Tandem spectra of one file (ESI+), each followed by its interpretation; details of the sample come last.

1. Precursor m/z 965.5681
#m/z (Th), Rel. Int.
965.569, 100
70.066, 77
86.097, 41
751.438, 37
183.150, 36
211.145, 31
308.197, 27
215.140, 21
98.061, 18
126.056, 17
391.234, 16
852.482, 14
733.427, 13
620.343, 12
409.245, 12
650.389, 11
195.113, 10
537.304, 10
[M+H]+ of C45H76N10O13; a weak lead is CCC(C)C(N)C(=O)N1CCCC1C(=O)N1CCCC1C(=O)NC(CC(C)C)C(=O)NC(C(=O)NC(CCC(N)=O)C(=O)NC(C(=O)N1CCCC1C(=O)NC(C(=O)O)C(C)C)C(C)O)C(C)O or something close to it. Likely class: Polypeptides. Eluted at 528 s.
Fragment ions: 70.066: C4H8N+ | 86.097: C5H12N+ | 98.061: C5H8NO+ | 126.056: C6H8NO2+ | 183.150: C10H19N2O+ | 195.113: C10H15N2O2+ | 211.145: C11H19N2O2+ | 215.140: C10H19N2O3+ | 308.197: C14H24N6O2+• | 391.234: C19H35O8+ | 965.569: C45H77N10O13+ precursor

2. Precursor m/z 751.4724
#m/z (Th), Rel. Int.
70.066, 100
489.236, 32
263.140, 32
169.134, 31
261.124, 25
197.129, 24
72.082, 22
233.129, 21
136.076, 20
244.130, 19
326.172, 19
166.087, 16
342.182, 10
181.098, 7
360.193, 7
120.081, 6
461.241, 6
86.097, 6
By mass alone: 169.134 C9H17N2O+, 136.076 C8H10NO+, 120.081 C8H10N+, 86.097 C5H12N+. Eluted at 528 s.

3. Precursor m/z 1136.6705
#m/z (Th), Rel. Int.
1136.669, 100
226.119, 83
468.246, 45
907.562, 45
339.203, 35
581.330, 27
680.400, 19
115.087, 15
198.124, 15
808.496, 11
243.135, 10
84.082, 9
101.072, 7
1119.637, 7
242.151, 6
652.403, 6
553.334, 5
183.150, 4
By mass alone: 115.087 C5H11N2O+, 101.072 C4H9N2O+, 84.082 C5H10N+. Eluted at 529 s.

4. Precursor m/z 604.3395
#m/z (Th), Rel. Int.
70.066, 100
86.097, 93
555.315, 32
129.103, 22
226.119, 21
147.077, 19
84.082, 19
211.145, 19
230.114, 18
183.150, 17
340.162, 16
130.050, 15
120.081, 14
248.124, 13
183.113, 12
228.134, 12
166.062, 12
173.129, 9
By mass alone: 173.129 C8H17N2O2+, 147.077 C5H11N2O3+, 130.050 C5H8NO3+, 129.103 C6H13N2O+, 120.081 C8H10N+, 86.097 C5H12N+, 84.082 C5H10N+. Eluted at 531 s.

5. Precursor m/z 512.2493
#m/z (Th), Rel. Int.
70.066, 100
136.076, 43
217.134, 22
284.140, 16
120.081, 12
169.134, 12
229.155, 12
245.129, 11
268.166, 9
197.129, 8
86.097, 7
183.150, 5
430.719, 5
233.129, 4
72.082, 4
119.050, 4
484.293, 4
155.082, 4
By mass alone: 169.134 C9H17N2O+, 136.076 C8H10NO+, 120.081 C8H10N+, 86.097 C5H12N+. Eluted at 531 s.

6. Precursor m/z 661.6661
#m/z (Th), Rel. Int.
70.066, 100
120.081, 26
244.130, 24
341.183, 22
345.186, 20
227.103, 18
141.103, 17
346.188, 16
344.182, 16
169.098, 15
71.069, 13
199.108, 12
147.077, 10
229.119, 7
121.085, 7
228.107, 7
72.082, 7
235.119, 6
By mass alone: 169.098 C8H13N2O2+, 147.077 C5H11N2O3+, 141.103 C7H13N2O+, 120.081 C8H10N+. Eluted at 532 s.

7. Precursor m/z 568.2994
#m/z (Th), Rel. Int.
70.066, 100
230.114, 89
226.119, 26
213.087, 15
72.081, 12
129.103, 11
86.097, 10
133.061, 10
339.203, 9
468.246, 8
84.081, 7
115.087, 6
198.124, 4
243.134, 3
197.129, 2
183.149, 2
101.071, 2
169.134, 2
Ion formula probably C26H42N5O9+. Eluted at 533 s.
Fragment ions: 70.066: C4H8N+ | 72.081: C4H10N+ | 84.081: C5H10N+ | 86.097: C5H12N+ | 115.087: C5H11N2O+ | 129.103: C6H13N2O+ | 133.061: C4H9N2O3+ | 198.124: C9H16N3O2+ | 213.087: C9H13N2O4+ | 226.119: C10H16N3O3+ | 230.114: C9H16N3O4+ | 468.246: C21H34N5O7+ loss of C5H8O2

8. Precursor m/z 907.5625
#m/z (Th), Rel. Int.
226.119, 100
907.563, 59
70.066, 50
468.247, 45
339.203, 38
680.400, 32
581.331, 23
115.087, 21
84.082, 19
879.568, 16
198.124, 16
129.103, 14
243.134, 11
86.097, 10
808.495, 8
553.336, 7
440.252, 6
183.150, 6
Ion C43H75N10O11+, likely [M+H]+ of C43H74N10O11; structure open. Likely class: Carboxylic acids and derivatives. Eluted at 534 s.
Fragment ions: 70.066: C4H8N+ | 84.082: C5H10N+ | 86.097: C5H12N+ | 115.087: C5H11N2O+ | 129.103: C6H13N2O+ | 183.150: C10H19N2O+ | 198.124: C9H16N3O2+ | 226.119: C10H16N3O3+ | 243.134: C11H19N2O4+ | 581.331: C27H45N6O8+ | 680.400: C32H54N7O9+ | 808.495: C38H66N9O10+ loss of C5H9NO | 879.568: C42H75N10O10+ loss of CO | 907.563: C43H75N10O11+ precursor

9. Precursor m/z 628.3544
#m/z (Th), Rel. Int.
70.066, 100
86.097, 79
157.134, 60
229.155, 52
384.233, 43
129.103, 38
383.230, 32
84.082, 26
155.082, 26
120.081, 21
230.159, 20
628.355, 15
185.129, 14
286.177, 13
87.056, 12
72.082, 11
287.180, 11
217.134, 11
Ion formula probably C32H47N6O7+. What was isolated is the M+1 isotope of that ion. Eluted at 536 s.

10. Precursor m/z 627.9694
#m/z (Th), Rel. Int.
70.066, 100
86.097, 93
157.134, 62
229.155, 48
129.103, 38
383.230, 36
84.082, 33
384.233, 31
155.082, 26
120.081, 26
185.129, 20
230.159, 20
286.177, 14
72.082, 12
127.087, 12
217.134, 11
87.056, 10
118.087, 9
By mass alone: 157.134 C8H17N2O+, 155.082 C7H11N2O2+, 129.103 C6H13N2O+, 127.087 C6H11N2O+, 120.081 C8H10N+, 118.087 C5H12NO2+, 87.056 C3H7N2O+, 86.097 C5H12N+, 84.082 C5H10N+. Eluted at 537 s.

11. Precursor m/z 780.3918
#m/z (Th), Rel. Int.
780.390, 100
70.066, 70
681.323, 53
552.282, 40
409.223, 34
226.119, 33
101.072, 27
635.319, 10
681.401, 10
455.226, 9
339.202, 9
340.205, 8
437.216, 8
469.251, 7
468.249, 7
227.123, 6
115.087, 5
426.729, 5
Ion C37H55N7NaO10+, likely [M+Na]+ of C37H55N7O10; structure open. This scan alone may not settle the call. Eluted at 537 s.
Fragment ions: 70.066: C4H8N+ | 101.072: C4H9N2O+ | 115.087: C5H11N2O+ | 226.119: C10H16N3O3+ | 340.205: C23H27NNa+ | 635.319: C31H44N6NaO7+ loss of C6H11NO3 | 681.323: C32H46N6NaO9+ loss of C5H9NO | 681.401: C36H53N6O7+ loss of CH2NNaO3 | 780.390: C37H55N7NaO10+ precursor

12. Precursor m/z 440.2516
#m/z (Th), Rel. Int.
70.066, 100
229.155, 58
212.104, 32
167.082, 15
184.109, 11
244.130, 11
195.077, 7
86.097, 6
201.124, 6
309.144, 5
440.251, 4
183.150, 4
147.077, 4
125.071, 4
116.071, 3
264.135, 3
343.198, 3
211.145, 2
Ion C20H34N5O6+, likely [M+H]+ of C20H33N5O6; structure open. This scan alone may not settle the call. Eluted at 538 s.
Fragment ions: 70.066: C4H8N+ | 86.097: C5H12N+ | 167.082: C8H11N2O2+ | 183.150: C10H19N2O+ | 184.109: C8H14N3O2+ | 195.077: C9H11N2O3+ | 201.124: C9H17N2O3+ | 212.104: C9H14N3O3+ | 229.155: C11H21N2O3+ | 244.130: C10H18N3O4+ loss of C10H16N2O2 | 440.251: C20H34N5O6+ precursor

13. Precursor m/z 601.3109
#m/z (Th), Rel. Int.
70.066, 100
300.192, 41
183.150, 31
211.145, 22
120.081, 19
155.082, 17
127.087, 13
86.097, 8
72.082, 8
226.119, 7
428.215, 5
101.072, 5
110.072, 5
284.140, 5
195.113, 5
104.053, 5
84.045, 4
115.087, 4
By mass alone: 155.082 C7H11N2O2+, 127.087 C6H11N2O+, 120.081 C8H10N+, 110.072 C5H8N3+, 101.072 C4H9N2O+, 86.097 C5H12N+. Eluted at 538 s.

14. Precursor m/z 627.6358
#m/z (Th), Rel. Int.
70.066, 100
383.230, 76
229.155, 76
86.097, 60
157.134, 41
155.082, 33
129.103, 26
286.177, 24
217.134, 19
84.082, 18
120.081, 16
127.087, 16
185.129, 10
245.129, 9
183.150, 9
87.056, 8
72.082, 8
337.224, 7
By mass alone: 157.134 C8H17N2O+, 155.082 C7H11N2O2+, 129.103 C6H13N2O+, 127.087 C6H11N2O+, 120.081 C8H10N+, 87.056 C3H7N2O+, 86.097 C5H12N+, 84.082 C5H10N+. Eluted at 538 s.

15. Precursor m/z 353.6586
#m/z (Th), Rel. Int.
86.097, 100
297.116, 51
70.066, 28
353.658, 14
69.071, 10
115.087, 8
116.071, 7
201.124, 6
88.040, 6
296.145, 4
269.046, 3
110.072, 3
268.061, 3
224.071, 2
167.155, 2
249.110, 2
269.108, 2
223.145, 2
By mass alone: 116.071 C5H10NO2+, 115.087 C5H11N2O+, 88.040 C3H6NO2+, 86.097 C5H12N+. Eluted at 539 s.

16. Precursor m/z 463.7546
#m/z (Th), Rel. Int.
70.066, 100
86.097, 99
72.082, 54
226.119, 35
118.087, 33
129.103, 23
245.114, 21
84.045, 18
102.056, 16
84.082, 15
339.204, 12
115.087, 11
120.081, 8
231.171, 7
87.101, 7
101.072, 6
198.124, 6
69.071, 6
By mass alone: 129.103 C6H13N2O+, 120.081 C8H10N+, 118.087 C5H12NO2+, 115.087 C5H11N2O+, 102.056 C4H8NO2+, 101.072 C4H9N2O+, 86.097 C5H12N+, 84.082 C5H10N+, 84.045 C4H6NO+. Eluted at 541 s.

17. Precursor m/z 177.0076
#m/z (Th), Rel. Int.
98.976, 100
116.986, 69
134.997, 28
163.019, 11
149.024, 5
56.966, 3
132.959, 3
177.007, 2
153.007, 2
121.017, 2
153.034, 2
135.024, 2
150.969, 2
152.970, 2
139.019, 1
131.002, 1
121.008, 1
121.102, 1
Likely calcium adduct ion: CaC4H9O5+. Eluted at 541 s.

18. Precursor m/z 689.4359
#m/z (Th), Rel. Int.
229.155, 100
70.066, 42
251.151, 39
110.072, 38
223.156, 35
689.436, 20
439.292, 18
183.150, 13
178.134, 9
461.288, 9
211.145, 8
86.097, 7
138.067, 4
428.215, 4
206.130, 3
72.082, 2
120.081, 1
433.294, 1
[M+H]+ of C34H56N8O7; a weak lead is CC(C)CC(NC(=O)C1CCCN1C(=O)C(CC(C)C)NC(=O)C1CCCN1C(=O)C(CC(C)C)NC(=O)C(N)Cc1cnc[nH]1)C(=O)O or something close to it. Eluted at 541 s.
Chance of each structure for C34H56N8O7 [M+H]+: 0.31 CC(C)CC(NC(=O)C1CCCN1C(=O)C(CC(C)C)NC(=O)C1CCCN1C(=O)C(CC(C)C)NC(=O)C(N)Cc1cnc[nH]1)C(=O)O | 0.04 CC(C)CC(N)C(=O)NC(Cc1cnc[nH]1)C(=O)NC(CC(C)C)C(=O)N1CCCC1C(=O)NC(CC(C)C)C(=O)N1CCCC1C(=O)O | 0.65 not listed
Fragment ions: 70.066: C4H8N+ | 86.097: C5H12N+ | 110.072: C5H8N3+ | 138.067: C6H8N3O+ | 178.134: C10H16N3+ | 183.150: C10H19N2O+ | 211.145: C11H19N2O2+ | 229.155: C11H21N2O3+ | 439.292: C22H39N4O5+ | 461.288: C23H37N6O4+ | 689.436: C34H57N8O7+ precursor

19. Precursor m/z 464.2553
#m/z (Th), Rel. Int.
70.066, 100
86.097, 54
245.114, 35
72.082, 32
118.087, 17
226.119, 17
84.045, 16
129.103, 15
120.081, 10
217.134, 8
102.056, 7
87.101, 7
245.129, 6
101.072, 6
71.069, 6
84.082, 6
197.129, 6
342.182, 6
By mass alone: 129.103 C6H13N2O+, 120.081 C8H10N+, 118.087 C5H12NO2+, 102.056 C4H8NO2+, 101.072 C4H9N2O+, 86.097 C5H12N+, 84.082 C5H10N+, 84.045 C4H6NO+. Eluted at 543 s.

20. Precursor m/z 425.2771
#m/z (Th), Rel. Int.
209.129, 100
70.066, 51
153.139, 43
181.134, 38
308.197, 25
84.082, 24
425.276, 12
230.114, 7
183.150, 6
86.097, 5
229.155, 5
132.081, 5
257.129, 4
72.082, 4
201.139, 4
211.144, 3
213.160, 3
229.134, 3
Ion C21H37N4O5+, likely [M+H]+ of C21H36N4O5; structure open. Eluted at 544 s.
Fragment ions: 70.066: C4H8N+ | 84.082: C5H10N+ | 86.097: C5H12N+ | 132.081: C9H10N+ | 153.139: C9H17N2+ | 181.134: C10H17N2O+ | 183.150: C10H19N2O+ | 209.129: C11H17N2O2+ | 229.155: C11H21N2O3+ loss of C10H16N2O2 | 230.114: C9H16N3O4+ loss of C12H21NO | 308.197: C16H26N3O3+ loss of C5H11NO2 | 425.276: C21H37N4O5+ precursor

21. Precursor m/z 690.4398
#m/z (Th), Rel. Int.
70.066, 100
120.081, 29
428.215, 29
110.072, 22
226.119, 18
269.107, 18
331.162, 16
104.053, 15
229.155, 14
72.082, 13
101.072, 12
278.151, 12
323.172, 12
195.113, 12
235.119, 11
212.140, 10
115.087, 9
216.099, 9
Ion C34H57N8O7+, likely [M+H]+ of C34H56N8O7; structure open. What was isolated is the M+1 isotope of that ion. Eluted at 544 s.

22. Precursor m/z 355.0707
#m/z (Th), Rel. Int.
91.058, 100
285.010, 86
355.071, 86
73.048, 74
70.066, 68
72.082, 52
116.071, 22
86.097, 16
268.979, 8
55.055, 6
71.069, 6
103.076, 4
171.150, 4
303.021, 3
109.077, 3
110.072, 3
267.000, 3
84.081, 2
Reads as siloxane background ion. Eluted at 544 s.

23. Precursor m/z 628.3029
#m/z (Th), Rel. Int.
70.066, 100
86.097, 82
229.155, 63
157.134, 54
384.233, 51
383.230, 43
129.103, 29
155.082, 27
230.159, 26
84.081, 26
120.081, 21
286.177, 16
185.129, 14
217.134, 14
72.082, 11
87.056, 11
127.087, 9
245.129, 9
By mass alone: 157.134 C8H17N2O+, 155.082 C7H11N2O2+, 129.103 C6H13N2O+, 127.087 C6H11N2O+, 120.081 C8H10N+, 87.056 C3H7N2O+, 86.097 C5H12N+, 84.081 C5H10N+. Eluted at 545 s.

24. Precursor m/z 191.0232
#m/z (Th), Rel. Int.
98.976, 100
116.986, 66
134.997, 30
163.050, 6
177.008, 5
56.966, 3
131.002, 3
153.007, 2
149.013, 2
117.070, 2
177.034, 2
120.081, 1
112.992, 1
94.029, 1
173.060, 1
Likely calcium adduct ion: CaC5H11O5+. Eluted at 545 s.

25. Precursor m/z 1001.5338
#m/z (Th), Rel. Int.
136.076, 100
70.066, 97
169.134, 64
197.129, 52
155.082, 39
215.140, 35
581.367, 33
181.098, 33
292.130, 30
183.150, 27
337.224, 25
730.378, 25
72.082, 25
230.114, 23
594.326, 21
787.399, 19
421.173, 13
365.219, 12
Likely CC(C)CC(NC(=O)C(NC(=O)C1CCCN1C(=O)C(CCC(=O)O)NC(=O)C(CCC(N)=O)NC(=O)C(N)Cc1ccc(O)cc1)C(C)C)C(=O)NCC(=O)N1CCCC1C(=O)NC(C(=O)O)C(C)C or a close isomer (C47H72N10O14, [M+H]+). Likely class: Carboxylic acids and derivatives. Eluted at 547 s.
Chance of each structure for C47H72N10O14 [M+H]+: 0.71 CC(C)CC(NC(=O)C(NC(=O)C1CCCN1C(=O)C(CCC(=O)O)NC(=O)C(CCC(N)=O)NC(=O)C(N)Cc1ccc(O)cc1)C(C)C)C(=O)NCC(=O)N1CCCC1C(=O)NC(C(=O)O)C(C)C | 0.29 not listed
Fragment ions: 70.066: C4H8N+ | 72.082: C4H10N+ | 136.076: C8H10NO+ | 155.082: C7H11N2O2+ | 169.134: C9H17N2O+ | 181.098: C9H13N2O2+ | 183.150: C10H19N2O+ | 197.129: C10H17N2O2+ | 215.140: C10H19N2O3+ | 230.114: C9H16N3O4+ | 292.130: C14H18N3O4+ | 365.219: C17H33O8+

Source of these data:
Organism or sample type: Pseudomonas frederiksbergensis
Mass spectrometer: Q Exactive
Study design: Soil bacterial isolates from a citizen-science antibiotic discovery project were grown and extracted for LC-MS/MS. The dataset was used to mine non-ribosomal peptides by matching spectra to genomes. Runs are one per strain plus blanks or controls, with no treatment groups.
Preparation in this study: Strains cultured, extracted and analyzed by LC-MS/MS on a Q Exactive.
This injection: strain: OS210
Title: Tiny Earth JGI strains Batch 1
